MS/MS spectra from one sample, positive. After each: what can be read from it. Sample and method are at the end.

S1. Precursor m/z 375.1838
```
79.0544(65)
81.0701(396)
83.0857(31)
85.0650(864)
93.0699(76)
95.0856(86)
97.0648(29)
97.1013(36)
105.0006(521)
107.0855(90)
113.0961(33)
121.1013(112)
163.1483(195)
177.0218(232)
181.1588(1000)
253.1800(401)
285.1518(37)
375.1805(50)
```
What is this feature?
Tentative formulas, best first: C18H31O6S+, score 0.55. If C18H31O6S+: main product ions: 253.1800 C15H25O3+, 181.1588 C12H21O+, 177.0218 C6H9O4S+, 163.1483 C12H19+, 121.1013 C9H13+, 107.0855 C8H11+, 105.0006 C3H5O2S+, 95.0856 C7H11+, 93.0699 C7H9+, 85.0650 C5H9O+, 81.0701 C6H9+, 79.0544 C6H7+. Observed at 394 s.

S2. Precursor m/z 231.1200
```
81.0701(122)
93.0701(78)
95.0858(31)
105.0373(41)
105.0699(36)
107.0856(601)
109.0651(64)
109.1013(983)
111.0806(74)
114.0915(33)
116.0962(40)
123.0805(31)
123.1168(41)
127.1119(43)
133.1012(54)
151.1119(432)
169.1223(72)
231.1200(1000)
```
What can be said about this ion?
C9H20NaO5+; most likely C9H20O5 as [M+Na]+. No structure assigned. This ion alone may not settle the call. (p = 0.86). Observed at 157 s.
Annotated peaks: 81.0701 = C6H9+ (loss of C3H11NaO5) | 93.0701 = C7H9+ (loss of C2H11NaO5) | 107.0856 = C8H11+ (loss of CH9NaO5) | 109.0651 = C7H9O+ (loss of C2H11NaO4) | 109.1013 = C8H13+ (loss of CH7NaO5) | 111.0806 = C7H11O+ (loss of C2H9NaO4) | 123.1168 = C9H15+ (loss of H5NaO5) | 127.1119 = C8H15O+ (loss of CH5NaO4) | 231.1200 = C9H20NaO5+ precursor

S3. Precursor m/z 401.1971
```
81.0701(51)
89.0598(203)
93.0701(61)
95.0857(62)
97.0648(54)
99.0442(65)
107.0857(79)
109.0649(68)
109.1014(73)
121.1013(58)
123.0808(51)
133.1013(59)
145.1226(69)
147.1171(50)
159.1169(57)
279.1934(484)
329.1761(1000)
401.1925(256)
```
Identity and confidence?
C18H34NaO6S+; most likely C18H34O6S as [M+Na]+. No structure assigned. This ion alone may not settle the call. (p = 0.70). Observed at 502 s.
Annotated peaks: 81.0701 = C6H9+ | 89.0598 = C4H9O2+ | 93.0701 = C7H9+ | 95.0857 = C7H11+ | 97.0648 = C6H9O+ | 99.0442 = C5H7O2+ | 107.0857 = C8H11+ | 109.0649 = C7H9O+ | 109.1014 = C8H13+ | 121.1013 = C9H13+ | 123.0808 = C8H11O+ | 133.1013 = C10H13+ | 145.1226 = C8H17O2+ | 147.1171 = C11H15+ | 159.1169 = C12H15+ | 279.1934 = C15H28NaO3+ (loss of C3H6O3S) | 329.1761 = C15H30NaO4S+ (loss of C3H4O2) | 401.1925 = C18H34NaO6S+ precursor

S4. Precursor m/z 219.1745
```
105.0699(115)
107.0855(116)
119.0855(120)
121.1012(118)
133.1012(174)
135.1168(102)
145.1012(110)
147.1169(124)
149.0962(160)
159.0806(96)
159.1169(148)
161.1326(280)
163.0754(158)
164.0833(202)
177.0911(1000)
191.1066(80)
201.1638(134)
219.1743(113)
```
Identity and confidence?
Composition C15H23O+; not identified further. (p = 0.94). Observed at 421 s.
Annotated peaks: 105.0699 = C8H9+ (loss of C7H14O) | 107.0855 = C8H11+ (loss of C7H12O) | 119.0855 = C9H11+ (loss of C6H12O) | 121.1012 = C9H13+ (loss of C6H10O) | 133.1012 = C10H13+ (loss of C5H10O) | 135.1168 = C10H15+ (loss of C5H8O) | 145.1012 = C11H13+ (loss of C4H10O) | 147.1169 = C11H15+ (loss of C4H8O) | 149.0962 = C10H13O+ (loss of C5H10) | 159.1169 = C12H15+ (loss of C3H8O) | 161.1326 = C12H17+ (loss of C3H6O) | 201.1638 = C15H21+ (loss of H2O) | 219.1743 = C15H23O+ precursor

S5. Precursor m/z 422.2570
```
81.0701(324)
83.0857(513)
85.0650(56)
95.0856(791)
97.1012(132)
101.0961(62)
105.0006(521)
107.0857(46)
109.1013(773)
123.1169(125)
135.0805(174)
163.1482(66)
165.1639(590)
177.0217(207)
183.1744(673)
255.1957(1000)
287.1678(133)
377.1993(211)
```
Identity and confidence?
Tentative composition C20H40NO6S+. This ion alone may not settle the call. (p = 0.72). Observed at 513 s.
Annotated peaks: 81.0701 = C6H9+ | 83.0857 = C6H11+ | 85.0650 = C5H9O+ | 95.0856 = C7H11+ | 97.1012 = C7H13+ | 101.0961 = C6H13O+ | 105.0006 = C3H5O2S+ | 107.0857 = C8H11+ | 109.1013 = C8H13+ | 123.1169 = C9H15+ | 135.0805 = C9H11O+ | 163.1482 = C12H19+ | 165.1639 = C12H21+ | 177.0217 = C6H9O4S+ | 183.1744 = C12H23O+ | 255.1957 = C15H27O3+ (loss of C5H13NO3S) | 287.1678 = C15H27O3S+ (loss of C5H13NO3) | 377.1993 = C18H33O6S+ (loss of C2H7N)

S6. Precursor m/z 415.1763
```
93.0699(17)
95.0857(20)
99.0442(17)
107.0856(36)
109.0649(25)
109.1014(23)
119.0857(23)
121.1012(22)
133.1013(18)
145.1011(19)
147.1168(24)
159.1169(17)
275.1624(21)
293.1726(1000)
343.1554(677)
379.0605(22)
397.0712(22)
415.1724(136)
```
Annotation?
Tentative composition C23H27O7+. May be an in-source fragment. Observed at 444 s.

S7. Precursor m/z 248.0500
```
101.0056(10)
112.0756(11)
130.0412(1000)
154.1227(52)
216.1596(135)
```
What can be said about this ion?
Tentatively Emtricitabine, Nc1nc(=O)n(C2CSC(CO)O2)cc1F or a related isomer (C8H10FN3O3S, [M+H]+). (p = 0.67). Observed at 112 s.
Annotated peaks: 130.0412 = C4H5FN3O+ (loss of C4H6O2S)
Ranked candidates for C8H10FN3O3S [M+H]+: Emtricitabine, Nc1nc(=O)n(C2CSC(CO)O2)cc1F: 49% | Nc1nc(=O)n(C2COC(CO)S2)cc1F: 4% | something else: 47%

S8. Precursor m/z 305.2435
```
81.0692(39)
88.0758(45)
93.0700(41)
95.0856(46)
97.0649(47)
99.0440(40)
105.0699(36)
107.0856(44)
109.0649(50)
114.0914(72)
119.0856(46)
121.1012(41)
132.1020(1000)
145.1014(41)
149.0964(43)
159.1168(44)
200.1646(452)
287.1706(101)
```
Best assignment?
C15H33N2O4+; most likely C15H32N2O4 as [M+H]+. No structure assigned. (p = 0.88). Observed at 354 s.
Annotated peaks: 88.0758 = C4H10NO+ | 93.0700 = C7H9+ | 95.0856 = C7H11+ | 97.0649 = C6H9O+ | 99.0440 = C5H7O2+ | 107.0856 = C8H11+ (loss of C7H22N2O4) | 109.0649 = C7H9O+ (loss of C8H24N2O3) | 114.0914 = C6H12NO+ (loss of C9H21NO3) | 119.0856 = C9H11+ (loss of C6H22N2O4) | 121.1012 = C9H13+ (loss of C6H20N2O4) | 132.1020 = C6H14NO2+ (loss of C9H19NO2) | 145.1014 = C11H13+ (loss of C4H20N2O4) | 149.0964 = C10H13O+ (loss of C5H20N2O3) | 159.1168 = C12H15+ (loss of C3H18N2O4) | 200.1646 = C11H22NO2+ (loss of C4H11NO2)

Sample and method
Source given for the study: environmental samples
Instrument: Q Exactive
Preparation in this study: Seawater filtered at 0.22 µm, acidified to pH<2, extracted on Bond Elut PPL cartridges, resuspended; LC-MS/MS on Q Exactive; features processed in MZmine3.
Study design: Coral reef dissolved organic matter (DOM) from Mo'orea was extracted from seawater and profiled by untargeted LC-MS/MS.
Material: seawater DOM (PPL extract)
Method: Q Exactive LC-MS/MS, PPL extract
Setting: coral reef, Mo'orea
Project: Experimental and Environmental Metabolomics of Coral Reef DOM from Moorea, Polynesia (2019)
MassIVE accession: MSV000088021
